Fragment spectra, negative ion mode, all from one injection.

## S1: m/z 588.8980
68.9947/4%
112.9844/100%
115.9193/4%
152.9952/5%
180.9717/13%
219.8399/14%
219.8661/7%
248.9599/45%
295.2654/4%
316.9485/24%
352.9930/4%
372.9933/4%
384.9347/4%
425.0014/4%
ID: Likely inorganic or metal-containing ion. Observed at 398 s. CE 40.

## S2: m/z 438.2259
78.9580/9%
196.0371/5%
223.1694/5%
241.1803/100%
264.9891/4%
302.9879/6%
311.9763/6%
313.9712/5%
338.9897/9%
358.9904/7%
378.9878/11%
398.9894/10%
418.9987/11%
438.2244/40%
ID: Probably PE 14:0, C19H38NO8P, as [M-H]-. Observed at 398 s. CE 40.
Annotated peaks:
- 78.9580 O3P-
- 196.0371 C5H11NO5P-
- 223.1694 C14H23O2-
- 241.1803 C14H25O3-
- 438.2244 C19H37NO8P- (precursor)

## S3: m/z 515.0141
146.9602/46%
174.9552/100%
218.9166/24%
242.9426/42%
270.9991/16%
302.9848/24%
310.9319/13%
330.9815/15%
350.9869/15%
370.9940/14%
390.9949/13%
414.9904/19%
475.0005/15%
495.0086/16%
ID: Likely inorganic or metal-containing ion. A better scan would help confirm this. The spectrum may be mixed. Observed at 398 s. CE 40.

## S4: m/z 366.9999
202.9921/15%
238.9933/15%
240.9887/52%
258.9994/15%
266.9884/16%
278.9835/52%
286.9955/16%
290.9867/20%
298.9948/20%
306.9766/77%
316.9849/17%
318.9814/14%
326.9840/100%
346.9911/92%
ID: Mass differences fit HF to 346.9911, C2H4O2 to 306.9766. No formula scored well. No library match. The spectrum may be mixed. Observed at 398 s. CE 40.

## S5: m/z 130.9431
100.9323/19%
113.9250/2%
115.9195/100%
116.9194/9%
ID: Likely inorganic or metal-containing ion. Observed at 399 s. CE 40.

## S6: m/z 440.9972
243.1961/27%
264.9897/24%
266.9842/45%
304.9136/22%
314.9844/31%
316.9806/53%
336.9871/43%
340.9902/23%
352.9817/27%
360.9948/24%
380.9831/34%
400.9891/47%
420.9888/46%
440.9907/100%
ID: Mass differences fit HF to 420.9888. No formula scored well. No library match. Observed at 400 s. CE 40.

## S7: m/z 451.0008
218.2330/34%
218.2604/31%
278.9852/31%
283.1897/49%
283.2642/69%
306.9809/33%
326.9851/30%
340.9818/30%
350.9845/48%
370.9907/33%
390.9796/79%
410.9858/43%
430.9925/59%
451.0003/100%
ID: Mass differences fit HF to 430.9925, C2H4O2 to 390.9796. No formula scored well. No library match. The spectrum may be mixed. Observed at 400 s. CE 40.

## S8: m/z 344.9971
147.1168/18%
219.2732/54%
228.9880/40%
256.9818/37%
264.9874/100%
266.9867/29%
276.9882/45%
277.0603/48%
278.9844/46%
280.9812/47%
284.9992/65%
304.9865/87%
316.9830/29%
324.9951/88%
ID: Mass differences fit CH2O2 + H2O to 280.9812. No formula scored well. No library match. The spectrum may be mixed. Observed at 401 s. CE 40.

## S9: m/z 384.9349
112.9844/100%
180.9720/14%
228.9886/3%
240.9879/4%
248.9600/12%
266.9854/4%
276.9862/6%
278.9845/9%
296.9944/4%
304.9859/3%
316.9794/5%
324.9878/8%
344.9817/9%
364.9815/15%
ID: Likely salt cluster ion: C6O6F9Na2-. Observed at 401 s. CE 40.

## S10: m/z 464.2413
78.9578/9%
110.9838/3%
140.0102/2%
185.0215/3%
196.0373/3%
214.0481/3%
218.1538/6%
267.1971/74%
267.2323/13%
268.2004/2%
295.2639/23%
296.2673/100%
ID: Composition C21H39NO8P-; not identified further. Likely class: Glycerophospholipids. The spectrum may be mixed. Observed at 401 s. CE 40.
Annotated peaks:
- 78.9578 O3P-
- 218.1538 C14H20NO-
- 267.1971 C19H25N-•
- 267.2323 C17H31O2-
- 295.2639 C19H35O2-

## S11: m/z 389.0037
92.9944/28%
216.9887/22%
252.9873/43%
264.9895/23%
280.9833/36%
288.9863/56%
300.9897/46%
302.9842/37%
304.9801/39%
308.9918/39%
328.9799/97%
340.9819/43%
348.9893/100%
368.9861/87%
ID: Likely inorganic or metal-containing ion. A better scan would help confirm this. The spectrum may be mixed. Observed at 402 s. CE 40.

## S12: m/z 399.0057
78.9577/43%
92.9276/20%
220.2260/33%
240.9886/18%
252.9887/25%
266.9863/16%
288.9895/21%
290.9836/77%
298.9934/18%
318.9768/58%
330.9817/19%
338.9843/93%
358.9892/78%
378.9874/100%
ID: Mass differences fit C2H4O2 to 338.9843. No formula scored well. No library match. The spectrum may be mixed. Observed at 403 s. CE 40.

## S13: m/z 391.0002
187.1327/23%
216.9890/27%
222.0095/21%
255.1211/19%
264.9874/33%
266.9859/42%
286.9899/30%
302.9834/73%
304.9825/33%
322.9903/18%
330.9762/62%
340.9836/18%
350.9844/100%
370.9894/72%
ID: Mass differences fit C2H4O2 to 330.9762. No formula scored well. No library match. The spectrum may be mixed. Observed at 404 s. CE 40.

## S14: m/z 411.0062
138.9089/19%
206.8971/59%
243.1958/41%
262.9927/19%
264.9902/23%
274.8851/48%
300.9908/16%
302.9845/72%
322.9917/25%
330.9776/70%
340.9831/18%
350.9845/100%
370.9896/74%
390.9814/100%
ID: Likely inorganic or metal-containing ion. A better scan would help confirm this. The spectrum may be mixed. Observed at 404 s. CE 40.

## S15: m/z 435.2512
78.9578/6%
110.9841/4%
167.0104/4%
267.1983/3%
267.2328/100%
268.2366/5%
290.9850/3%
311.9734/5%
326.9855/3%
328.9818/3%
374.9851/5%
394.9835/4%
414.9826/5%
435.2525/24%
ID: C21H40O7P-; most likely C21H41O7P as [M-H]-. No structure assigned. A better scan would help confirm this. The spectrum may be mixed. Observed at 404 s. CE 40.
Ranked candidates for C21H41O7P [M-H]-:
- CCCCCCCC=CCCCCCCCC(=O)OCC(O)COP(=O)(O)OC (in silico), p=10%
- something else, p=90%
Annotated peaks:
- 78.9578 O3P-
- 110.9841 CH4O4P-
- 167.0104 C4H8O5P-
- 267.2328 C17H31O2-
- 435.2525 C21H40O7P- (precursor)

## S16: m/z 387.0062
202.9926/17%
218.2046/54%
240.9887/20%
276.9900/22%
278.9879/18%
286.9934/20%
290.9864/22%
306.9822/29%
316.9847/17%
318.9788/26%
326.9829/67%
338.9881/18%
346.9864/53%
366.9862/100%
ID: Ion formula probably C15H7F4N2O4S-. The spectrum may be mixed. Observed at 405 s. CE 40.
Annotated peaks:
- 316.9847 C11H4F3N2O4S- (loss of C4H3F)
- 326.9829 C13H3F4N2O2S- (loss of C2H4O2)
- 346.9864 C13H5F4NO4S-•

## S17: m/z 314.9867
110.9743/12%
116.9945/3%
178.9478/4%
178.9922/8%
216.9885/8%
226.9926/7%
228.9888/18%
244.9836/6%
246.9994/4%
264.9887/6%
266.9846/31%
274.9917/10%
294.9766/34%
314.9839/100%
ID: Ion formula probably C18H4O4P-. Possibly formed in the source. The spectrum may be mixed. Observed at 405 s. CE 40.

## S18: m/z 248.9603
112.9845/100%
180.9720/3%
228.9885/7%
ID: Likely salt cluster ion: C4O4F6Na-. Observed at 405 s. CE 40.

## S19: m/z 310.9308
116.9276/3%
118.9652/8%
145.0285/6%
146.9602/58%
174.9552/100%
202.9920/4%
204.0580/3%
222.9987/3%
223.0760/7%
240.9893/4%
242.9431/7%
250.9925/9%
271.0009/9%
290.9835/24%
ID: Likely inorganic or metal-containing ion. A better scan would help confirm this. Observed at 405 s. CE 40.

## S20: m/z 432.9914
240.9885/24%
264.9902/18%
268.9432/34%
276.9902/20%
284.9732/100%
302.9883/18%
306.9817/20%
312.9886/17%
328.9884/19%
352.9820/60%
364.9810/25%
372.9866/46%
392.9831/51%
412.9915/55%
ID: Likely metal adduct ion. The spectrum may be mixed. Observed at 406 s. CE 40.

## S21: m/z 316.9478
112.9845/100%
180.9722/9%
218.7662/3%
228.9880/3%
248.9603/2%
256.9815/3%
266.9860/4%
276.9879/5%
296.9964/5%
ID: Likely salt cluster ion: C5HO6F6Na2-. Observed at 406 s. CE 40.

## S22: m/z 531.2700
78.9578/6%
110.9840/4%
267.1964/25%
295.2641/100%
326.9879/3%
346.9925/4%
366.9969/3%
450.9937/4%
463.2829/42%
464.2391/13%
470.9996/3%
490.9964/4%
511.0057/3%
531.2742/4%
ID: Ion formula probably C24H45NaO9P-. This ion alone may not settle the call. The spectrum may be mixed. Observed at 407 s. CE 40.
Annotated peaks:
- 78.9578 O3P-
- 267.1964 C16H27O3-
- 295.2641 C19H35O2-

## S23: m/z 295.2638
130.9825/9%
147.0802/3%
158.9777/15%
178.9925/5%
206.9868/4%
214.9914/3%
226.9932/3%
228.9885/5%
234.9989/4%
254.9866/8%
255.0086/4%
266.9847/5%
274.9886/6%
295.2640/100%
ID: Ion formula probably C19H35O2-. The spectrum may be mixed. Observed at 407 s. CE 40.

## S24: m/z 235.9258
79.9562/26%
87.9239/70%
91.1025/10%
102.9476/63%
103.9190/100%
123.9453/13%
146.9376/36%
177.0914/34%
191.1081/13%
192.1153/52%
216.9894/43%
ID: Likely iron adduct ion: FeC4H4O8-. Observed at 407 s. CE 40.

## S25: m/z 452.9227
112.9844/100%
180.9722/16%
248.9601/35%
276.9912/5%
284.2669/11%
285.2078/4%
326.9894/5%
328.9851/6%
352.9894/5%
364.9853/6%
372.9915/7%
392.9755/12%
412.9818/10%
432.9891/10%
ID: Likely inorganic or metal-containing ion. A better scan would help confirm this. Observed at 407 s. CE 40.

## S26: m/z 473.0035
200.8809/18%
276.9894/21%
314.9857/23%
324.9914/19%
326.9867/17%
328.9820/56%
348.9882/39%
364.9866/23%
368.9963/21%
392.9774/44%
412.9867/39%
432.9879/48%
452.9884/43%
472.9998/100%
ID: Likely metal adduct ion. A better scan would help confirm this. Observed at 407 s. CE 40.

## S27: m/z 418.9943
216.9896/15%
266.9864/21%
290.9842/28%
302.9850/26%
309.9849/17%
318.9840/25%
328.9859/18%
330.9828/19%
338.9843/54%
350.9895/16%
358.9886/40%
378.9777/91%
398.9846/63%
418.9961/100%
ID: Likely metal adduct ion. The spectrum may be mixed. Observed at 408 s. CE 40.

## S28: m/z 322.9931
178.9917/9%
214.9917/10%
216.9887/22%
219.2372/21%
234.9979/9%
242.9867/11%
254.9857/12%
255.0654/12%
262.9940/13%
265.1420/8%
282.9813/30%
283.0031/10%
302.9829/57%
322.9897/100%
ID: Ion formula probably C11H4F5N2O2S-. The spectrum may be mixed. Observed at 408 s. CE 40.

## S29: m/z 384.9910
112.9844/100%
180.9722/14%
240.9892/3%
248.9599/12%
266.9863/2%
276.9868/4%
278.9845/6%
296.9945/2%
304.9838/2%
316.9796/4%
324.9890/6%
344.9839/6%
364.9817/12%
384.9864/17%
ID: Likely inorganic or metal-containing ion. A better scan would help confirm this. The spectrum may be mixed. Observed at 408 s. CE 40.

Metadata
Species: Edwardsiella tarda
Instrument: Agilent 6470A
Medium: M9 minimal medium
Strain: ATCC 15947
Treatment: control (no arginine)
Time: 5 h
Material: Bacterial cells
Run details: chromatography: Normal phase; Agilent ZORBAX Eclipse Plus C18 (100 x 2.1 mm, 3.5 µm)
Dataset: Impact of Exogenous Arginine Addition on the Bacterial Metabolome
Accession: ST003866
